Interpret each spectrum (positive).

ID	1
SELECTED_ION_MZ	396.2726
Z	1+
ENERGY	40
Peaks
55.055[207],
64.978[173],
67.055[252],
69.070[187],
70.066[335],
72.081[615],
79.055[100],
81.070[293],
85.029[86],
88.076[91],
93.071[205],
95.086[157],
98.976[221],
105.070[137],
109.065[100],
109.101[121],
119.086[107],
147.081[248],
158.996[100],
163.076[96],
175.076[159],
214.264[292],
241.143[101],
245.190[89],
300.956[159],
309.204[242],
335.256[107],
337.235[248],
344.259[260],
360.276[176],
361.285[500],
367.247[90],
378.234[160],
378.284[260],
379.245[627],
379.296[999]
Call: Ion formula probably C20H39NNaO5+. This ion alone may not settle the call. The spectrum may be mixed. Retention time: 6.1 min.
Peaks:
379.245 = C20H36NaO5+
367.247 = C19H36NaO5+
360.276 = C19H38NO5+
337.235 = C18H34NaO4+
335.256 = C19H36NaO3+
309.204 = C16H30NaO4+
245.190 = C17H25O+
241.143 = C13H21O4+
175.076 = C11H11O2+
163.076 = C10H11O2+
147.081 = C10H11O+
119.086 = C9H11+
109.101 = C8H13+
109.065 = C7H9O+
105.070 = C8H9+
95.086 = C7H11+
93.071 = C7H9+
88.076 = C4H10NO+
85.029 = C4H5O2+
81.070 = C6H9+
79.055 = C6H7+
72.081 = C4H10N+
70.066 = C4H8N+
69.070 = C5H9+
67.055 = C5H7+
55.055 = C4H7+

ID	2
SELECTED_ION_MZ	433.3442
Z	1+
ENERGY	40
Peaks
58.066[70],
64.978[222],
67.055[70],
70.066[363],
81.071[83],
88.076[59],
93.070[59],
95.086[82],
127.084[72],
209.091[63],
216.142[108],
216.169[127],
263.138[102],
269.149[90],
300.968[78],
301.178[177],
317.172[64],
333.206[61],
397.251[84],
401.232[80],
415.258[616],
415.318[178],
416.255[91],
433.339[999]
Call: Small ions: 95.086 C7H11+, 93.070 C7H9+, 88.076 C4H10NO+, 81.071 C6H9+, 70.066 C4H8N+, 67.055 C5H7+. Possible markers: 70.066 (proline immonium). No formula scored well. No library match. The spectrum may be mixed. Retention time: 6.1 min.

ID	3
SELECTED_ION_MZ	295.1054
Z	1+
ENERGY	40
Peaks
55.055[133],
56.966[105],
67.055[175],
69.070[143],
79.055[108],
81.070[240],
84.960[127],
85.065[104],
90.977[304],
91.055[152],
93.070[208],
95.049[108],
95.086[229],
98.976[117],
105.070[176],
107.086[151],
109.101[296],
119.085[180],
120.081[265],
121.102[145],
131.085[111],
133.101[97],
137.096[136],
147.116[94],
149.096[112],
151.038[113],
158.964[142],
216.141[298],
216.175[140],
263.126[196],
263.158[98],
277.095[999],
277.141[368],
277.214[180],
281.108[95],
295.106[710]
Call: Mass differences fit H2O to 277.095. Small ions: 133.101 C10H13+, 131.085 C10H11+, 121.102 C9H13+, 120.081 C8H10N+, 119.085 C9H11+, 109.101 C8H13+, 107.086 C8H11+, 105.070 C8H9+, 95.086 C7H11+, 93.070 C7H9+, 91.055 C7H7+, 85.065 C5H9O+, 81.070 C6H9+, 79.055 C6H7+, 69.070 C5H9+, 67.055 C5H7+, 55.055 C4H7+. Possible markers: 120.081 (phenylalanine immonium), 91.055 (benzyl or tropylium). No formula scored well. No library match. The spectrum may be mixed. Retention time: 6.1 min.

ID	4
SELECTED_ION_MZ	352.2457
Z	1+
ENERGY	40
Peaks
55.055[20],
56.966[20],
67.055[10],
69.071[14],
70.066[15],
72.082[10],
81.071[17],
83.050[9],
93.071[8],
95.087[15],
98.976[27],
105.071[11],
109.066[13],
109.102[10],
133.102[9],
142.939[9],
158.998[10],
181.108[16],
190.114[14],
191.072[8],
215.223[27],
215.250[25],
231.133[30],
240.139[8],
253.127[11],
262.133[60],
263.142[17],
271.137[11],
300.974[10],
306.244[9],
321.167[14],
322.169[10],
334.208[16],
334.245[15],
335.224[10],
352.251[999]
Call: Small ions: 133.102 C10H13+, 109.102 C8H13+, 109.066 C7H9O+, 105.071 C8H9+. No formula scored well. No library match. Retention time: 6.1 min.

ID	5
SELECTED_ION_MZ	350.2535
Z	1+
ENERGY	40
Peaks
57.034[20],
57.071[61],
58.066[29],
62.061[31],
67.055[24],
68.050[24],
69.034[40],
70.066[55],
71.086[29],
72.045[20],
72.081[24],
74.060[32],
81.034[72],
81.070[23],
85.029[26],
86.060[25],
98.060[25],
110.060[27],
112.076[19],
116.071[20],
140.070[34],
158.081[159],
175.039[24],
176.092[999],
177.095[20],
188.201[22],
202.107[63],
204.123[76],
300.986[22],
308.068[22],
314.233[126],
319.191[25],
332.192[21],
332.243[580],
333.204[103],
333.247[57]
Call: Likely formula C17H35NO6 ([M+H]+, ion C17H36NO6+). The spectrum may be mixed. Retention time: 6.1 min.
Peaks:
332.243 = C17H34NO5+
314.233 = C17H32NO4+
176.092 = C7H14NO4+
158.081 = C7H12NO3+
81.034 = C5H5O+
70.066 = C4H8N+
69.034 = C4H5O+
57.071 = C4H9+
Ranked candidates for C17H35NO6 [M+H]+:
CCCCCCCCOCCCN1C(O)C(O)C(O)C(O)C1CO (in silico): 0.10
not listed: 0.90

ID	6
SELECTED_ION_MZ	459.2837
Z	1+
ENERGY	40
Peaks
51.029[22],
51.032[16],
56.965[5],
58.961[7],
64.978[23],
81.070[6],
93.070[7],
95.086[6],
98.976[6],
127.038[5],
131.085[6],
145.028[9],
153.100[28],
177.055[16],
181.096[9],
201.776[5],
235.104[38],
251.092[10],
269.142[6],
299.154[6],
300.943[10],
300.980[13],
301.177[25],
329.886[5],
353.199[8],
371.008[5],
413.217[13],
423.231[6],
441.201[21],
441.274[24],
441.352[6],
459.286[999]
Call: Mass differences fit H2O to 441.274. Small ions: 95.086 C7H11+, 93.070 C7H9+, 81.070 C6H9+. No formula scored well. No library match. Retention time: 6.1 min.

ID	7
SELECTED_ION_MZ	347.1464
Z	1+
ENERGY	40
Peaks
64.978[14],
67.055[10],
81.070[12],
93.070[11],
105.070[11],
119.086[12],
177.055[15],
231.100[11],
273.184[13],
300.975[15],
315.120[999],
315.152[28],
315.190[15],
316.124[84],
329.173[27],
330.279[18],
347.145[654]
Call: Mass differences fit CH4O to 315.120. Ranked ion formulas (unconfirmed): C12H28O9P+ (score 0.69, explains 59%). The first would be C12H27O9P as [M+H]+. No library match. The spectrum may be mixed. Retention time: 6.1 min.

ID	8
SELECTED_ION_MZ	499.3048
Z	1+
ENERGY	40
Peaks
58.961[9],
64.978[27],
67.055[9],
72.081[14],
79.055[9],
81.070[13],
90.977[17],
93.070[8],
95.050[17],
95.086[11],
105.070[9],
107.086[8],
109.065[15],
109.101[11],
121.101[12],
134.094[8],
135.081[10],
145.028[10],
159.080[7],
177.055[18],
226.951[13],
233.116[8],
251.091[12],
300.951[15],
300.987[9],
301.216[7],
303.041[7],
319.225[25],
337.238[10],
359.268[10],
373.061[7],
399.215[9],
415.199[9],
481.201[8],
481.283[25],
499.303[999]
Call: Small ions: 135.081 C9H11O+, 121.101 C9H13+, 109.101 C8H13+, 109.065 C7H9O+, 107.086 C8H11+, 105.070 C8H9+, 95.086 C7H11+, 95.050 C6H7O+, 93.070 C7H9+, 81.070 C6H9+, 79.055 C6H7+, 72.081 C4H10N+, 67.055 C5H7+. No formula scored well. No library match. Retention time: 6.1 min.

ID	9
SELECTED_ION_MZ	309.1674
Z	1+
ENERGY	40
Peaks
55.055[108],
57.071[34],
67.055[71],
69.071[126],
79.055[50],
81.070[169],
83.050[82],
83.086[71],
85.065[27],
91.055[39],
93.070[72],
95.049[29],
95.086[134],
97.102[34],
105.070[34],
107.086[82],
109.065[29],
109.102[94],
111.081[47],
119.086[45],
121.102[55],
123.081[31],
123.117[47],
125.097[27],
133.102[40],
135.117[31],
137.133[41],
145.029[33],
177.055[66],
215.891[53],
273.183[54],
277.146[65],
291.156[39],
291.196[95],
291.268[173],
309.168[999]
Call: Small ions: 137.133 C10H17+, 135.117 C10H15+, 133.102 C10H13+, 125.097 C8H13O+, 123.117 C9H15+, 123.081 C8H11O+, 121.102 C9H13+, 119.086 C9H11+, 111.081 C7H11O+, 109.102 C8H13+, 109.065 C7H9O+, 107.086 C8H11+, 105.070 C8H9+, 97.102 C7H13+, 95.086 C7H11+, 95.049 C6H7O+, 93.070 C7H9+, 91.055 C7H7+, 85.065 C5H9O+, 83.086 C6H11+, 83.050 C5H7O+, 81.070 C6H9+, 79.055 C6H7+, 69.071 C5H9+, 67.055 C5H7+, 55.055 C4H7+. Possible markers: 91.055 (benzyl or tropylium). No formula scored well. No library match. The spectrum may be mixed. Retention time: 6.1 min.

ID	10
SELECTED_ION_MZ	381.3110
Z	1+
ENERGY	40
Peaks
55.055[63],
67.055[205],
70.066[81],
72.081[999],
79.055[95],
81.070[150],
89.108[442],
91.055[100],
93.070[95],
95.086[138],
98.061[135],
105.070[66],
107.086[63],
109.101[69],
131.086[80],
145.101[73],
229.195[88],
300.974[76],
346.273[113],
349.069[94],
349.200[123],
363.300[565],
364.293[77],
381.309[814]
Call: Likely formula C22H40N2O3 ([M+H]+, ion C22H41N2O3+). The spectrum may be mixed. Retention time: 6.1 min.
Peaks:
381.309 = precursor
145.101 = C11H13+
131.086 = C10H11+
109.101 = C8H13+
107.086 = C8H11+
105.070 = C8H9+
98.061 = C5H8NO+
95.086 = C7H11+
93.070 = C7H9+
91.055 = C7H7+
89.108 = C4H13N2+
81.070 = C6H9+
79.055 = C6H7+
72.081 = C4H10N+
70.066 = C4H8N+
67.055 = C5H7+
55.055 = C4H7+
Ranked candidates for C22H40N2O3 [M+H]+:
CCCCCC(O)C=CC1CCC(=O)C1CCCCC(=O)NCCCCN (in silico): 0.11
not listed: 0.89

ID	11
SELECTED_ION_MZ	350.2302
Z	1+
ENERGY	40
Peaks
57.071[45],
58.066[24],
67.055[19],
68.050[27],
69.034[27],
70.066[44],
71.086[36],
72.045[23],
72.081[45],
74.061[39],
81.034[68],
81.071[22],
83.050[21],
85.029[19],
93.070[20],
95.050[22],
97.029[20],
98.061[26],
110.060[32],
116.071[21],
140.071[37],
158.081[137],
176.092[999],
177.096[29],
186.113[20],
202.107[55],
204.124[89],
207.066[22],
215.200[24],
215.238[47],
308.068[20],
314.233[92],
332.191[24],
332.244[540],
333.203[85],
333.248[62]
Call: Ion formula probably C18H33NNaO4+. This ion alone may not settle the call. The spectrum may be mixed. Retention time: 6.1 min.
Peaks:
333.203 = C18H30NaO4+
314.233 = C17H32NO4+
215.238 = C14H31O+
204.124 = C9H18NO4+
202.107 = C9H16NO4+
176.092 = C7H14NO4+
158.081 = C7H12NO3+
81.034 = C5H5O+
72.081 = C4H10N+
70.066 = C4H8N+
57.071 = C4H9+

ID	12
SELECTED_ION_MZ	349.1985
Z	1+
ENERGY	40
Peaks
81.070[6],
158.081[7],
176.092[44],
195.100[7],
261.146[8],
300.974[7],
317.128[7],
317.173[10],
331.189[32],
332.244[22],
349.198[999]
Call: Ion formula probably C18H30NaO5+. A better scan would help confirm this. Retention time: 6.1 min.

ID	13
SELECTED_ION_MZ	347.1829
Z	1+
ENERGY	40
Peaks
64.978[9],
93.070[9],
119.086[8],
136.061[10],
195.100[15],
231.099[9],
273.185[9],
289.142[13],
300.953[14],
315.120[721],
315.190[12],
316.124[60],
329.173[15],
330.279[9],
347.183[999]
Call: Ion formula probably C18H28NaO5+. This ion alone may not settle the call. The spectrum may be mixed. Retention time: 6.1 min.

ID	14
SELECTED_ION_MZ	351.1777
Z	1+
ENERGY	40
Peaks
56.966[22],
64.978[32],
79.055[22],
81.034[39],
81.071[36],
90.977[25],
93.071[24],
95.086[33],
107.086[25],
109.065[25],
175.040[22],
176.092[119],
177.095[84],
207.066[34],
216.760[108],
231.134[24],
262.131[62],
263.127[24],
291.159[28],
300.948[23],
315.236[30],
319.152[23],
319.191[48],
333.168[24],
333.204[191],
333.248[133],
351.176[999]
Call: Ion formula probably C17H28NaO6+. This ion alone may not settle the call. The spectrum may be mixed. Retention time: 6.1 min.

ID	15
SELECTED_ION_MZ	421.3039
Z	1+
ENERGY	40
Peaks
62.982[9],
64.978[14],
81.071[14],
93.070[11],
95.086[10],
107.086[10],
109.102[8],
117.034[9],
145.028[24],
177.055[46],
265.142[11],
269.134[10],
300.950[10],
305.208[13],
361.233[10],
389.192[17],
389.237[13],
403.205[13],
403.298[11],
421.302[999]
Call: Ion formula probably C22H42N2NaO4+. This ion alone may not settle the call. The spectrum may be mixed. Retention time: 6.1 min.
Peaks:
421.302 = precursor
265.142 = C13H22NaO4+
177.055 = C10H9O3+
145.028 = C9H5O2+
117.034 = C8H5O+
109.102 = C8H13+
107.086 = C8H11+
95.086 = C7H11+
93.070 = C7H9+
81.071 = C6H9+

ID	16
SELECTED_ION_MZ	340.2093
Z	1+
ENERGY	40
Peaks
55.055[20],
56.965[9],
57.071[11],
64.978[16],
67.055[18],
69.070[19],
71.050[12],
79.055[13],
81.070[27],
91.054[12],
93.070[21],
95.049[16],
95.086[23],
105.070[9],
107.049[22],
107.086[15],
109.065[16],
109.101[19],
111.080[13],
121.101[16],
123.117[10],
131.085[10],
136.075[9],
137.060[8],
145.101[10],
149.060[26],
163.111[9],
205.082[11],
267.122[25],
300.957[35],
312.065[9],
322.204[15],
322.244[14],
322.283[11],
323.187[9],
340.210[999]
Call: Small ions: 123.117 C9H15+, 121.101 C9H13+, 109.101 C8H13+, 109.065 C7H9O+, 107.086 C8H11+, 105.070 C8H9+, 95.086 C7H11+, 95.049 C6H7O+, 93.070 C7H9+, 91.054 C7H7+, 81.070 C6H9+, 79.055 C6H7+, 71.050 C4H7O+, 69.070 C5H9+, 67.055 C5H7+, 57.071 C4H9+, 55.055 C4H7+. Possible markers: 91.054 (benzyl or tropylium). No formula scored well. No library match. Retention time: 6.1 min.

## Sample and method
Organism or sample type: Triticum aestivum
MS platform: Thermo Q Exactive HF-X Orbitrap
This injection: strain: Zhoumai 22; extract: 80% methanol; method: positive polarity, C18; material: grain; sample source: wheat grains; cultivar: ZM22
Title: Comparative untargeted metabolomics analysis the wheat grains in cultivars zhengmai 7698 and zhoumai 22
